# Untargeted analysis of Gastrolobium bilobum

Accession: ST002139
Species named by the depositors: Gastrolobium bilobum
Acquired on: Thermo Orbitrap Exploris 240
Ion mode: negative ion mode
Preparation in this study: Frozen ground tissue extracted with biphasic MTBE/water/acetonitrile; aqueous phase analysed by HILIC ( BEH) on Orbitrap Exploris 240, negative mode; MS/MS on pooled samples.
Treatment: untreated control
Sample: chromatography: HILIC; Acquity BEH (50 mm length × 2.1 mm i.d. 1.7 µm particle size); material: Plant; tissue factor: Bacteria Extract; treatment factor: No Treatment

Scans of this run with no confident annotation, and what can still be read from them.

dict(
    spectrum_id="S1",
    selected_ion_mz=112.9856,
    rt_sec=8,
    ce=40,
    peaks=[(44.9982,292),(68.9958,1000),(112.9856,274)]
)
[M-H]- of C2HF3O2, probably Trifluoroacetic acid, O=C(O)C(F)(F)F. Class: Carboxylic acids and derivatives.
Possible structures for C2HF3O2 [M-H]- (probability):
Trifluoroacetic acid, O=C(O)C(F)(F)F (81%)
something else (19%)

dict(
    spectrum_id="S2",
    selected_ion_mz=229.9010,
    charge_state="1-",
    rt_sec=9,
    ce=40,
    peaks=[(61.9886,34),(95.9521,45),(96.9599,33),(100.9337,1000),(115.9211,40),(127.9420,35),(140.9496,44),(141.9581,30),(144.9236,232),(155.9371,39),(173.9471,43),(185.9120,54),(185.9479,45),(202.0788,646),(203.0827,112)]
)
Reads as inorganic or metal-containing ion.

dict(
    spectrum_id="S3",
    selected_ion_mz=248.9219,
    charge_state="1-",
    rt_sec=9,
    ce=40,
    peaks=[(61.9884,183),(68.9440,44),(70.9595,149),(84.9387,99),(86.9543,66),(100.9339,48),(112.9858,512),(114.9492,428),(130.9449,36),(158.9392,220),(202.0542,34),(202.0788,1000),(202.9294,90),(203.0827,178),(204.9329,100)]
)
Reads as inorganic or metal-containing ion. The spectrum may be mixed.

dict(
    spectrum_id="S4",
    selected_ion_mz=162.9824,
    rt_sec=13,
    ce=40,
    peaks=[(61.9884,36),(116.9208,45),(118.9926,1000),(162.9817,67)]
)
[M-H]- of C3HF5O2, probably PFPrA, O=C(O)C(F)(F)C(F)(F)F.
Possible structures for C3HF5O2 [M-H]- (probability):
PFPrA, O=C(O)C(F)(F)C(F)(F)F (76%)
something else (24%)

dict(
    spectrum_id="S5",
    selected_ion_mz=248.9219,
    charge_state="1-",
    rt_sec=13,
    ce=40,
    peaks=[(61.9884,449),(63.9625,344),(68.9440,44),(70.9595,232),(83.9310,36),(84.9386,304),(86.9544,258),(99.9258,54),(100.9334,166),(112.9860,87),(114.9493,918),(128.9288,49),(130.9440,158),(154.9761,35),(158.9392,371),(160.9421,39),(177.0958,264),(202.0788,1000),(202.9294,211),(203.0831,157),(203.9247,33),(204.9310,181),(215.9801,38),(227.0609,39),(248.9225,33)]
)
Reads as inorganic or metal-containing ion.

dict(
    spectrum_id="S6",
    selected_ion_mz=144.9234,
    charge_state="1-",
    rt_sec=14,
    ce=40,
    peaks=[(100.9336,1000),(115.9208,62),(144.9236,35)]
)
Reads as inorganic or metal-containing ion.

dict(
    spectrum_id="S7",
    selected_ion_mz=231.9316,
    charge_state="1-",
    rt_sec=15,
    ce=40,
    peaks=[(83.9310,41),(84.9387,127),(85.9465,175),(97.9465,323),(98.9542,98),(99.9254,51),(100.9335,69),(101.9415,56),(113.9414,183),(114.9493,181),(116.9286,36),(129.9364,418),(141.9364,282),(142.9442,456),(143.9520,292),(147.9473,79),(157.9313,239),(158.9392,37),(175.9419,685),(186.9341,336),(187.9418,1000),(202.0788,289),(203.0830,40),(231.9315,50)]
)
Reads as inorganic or metal-containing ion.

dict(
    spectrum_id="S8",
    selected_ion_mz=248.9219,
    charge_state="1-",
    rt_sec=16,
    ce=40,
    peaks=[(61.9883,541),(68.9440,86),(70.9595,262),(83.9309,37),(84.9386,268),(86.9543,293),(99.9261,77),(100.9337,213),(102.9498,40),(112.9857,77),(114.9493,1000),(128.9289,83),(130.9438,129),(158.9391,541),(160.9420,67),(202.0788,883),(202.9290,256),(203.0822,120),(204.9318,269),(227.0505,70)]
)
Reads as inorganic or metal-containing ion.

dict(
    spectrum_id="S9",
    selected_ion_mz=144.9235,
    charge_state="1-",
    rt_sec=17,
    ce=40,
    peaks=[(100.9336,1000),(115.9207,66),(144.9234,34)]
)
Reads as inorganic or metal-containing ion.

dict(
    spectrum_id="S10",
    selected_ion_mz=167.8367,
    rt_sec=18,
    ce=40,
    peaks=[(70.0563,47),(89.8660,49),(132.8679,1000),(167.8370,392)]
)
Reads as inorganic or metal-containing ion. This scan alone may not settle the call.

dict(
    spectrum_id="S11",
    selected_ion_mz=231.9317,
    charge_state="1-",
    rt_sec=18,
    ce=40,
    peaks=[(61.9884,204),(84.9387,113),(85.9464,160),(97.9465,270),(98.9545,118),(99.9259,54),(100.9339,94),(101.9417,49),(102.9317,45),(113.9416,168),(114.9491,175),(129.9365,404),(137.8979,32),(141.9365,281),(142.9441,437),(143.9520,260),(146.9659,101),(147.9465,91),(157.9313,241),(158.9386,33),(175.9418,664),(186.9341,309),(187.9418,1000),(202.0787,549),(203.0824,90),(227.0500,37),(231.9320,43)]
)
Reads as inorganic or metal-containing ion.

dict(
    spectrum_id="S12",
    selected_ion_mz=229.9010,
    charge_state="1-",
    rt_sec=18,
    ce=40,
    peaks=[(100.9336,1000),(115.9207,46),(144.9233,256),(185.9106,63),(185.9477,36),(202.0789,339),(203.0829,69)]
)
Reads as inorganic or metal-containing ion.

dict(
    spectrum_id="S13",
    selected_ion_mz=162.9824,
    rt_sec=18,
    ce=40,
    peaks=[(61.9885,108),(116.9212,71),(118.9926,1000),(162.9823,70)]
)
Tentative composition C3F5O2-.

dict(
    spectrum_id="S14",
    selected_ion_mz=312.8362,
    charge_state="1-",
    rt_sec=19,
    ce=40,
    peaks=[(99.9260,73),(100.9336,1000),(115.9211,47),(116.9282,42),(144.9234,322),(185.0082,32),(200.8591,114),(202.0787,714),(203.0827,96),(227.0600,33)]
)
Reads as inorganic or metal-containing ion.

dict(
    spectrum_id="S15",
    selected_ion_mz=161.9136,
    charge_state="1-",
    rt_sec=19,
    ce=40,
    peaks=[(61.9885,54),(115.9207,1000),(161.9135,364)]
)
Reads as inorganic or metal-containing ion. This scan alone may not settle the call.

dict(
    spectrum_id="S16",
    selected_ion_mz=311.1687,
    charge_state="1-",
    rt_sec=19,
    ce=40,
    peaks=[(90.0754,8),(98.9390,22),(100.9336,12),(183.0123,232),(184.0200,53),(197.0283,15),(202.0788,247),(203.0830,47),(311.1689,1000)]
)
C17H27O3S-; most likely C17H28O3S as [M-H]-. No structure assigned.
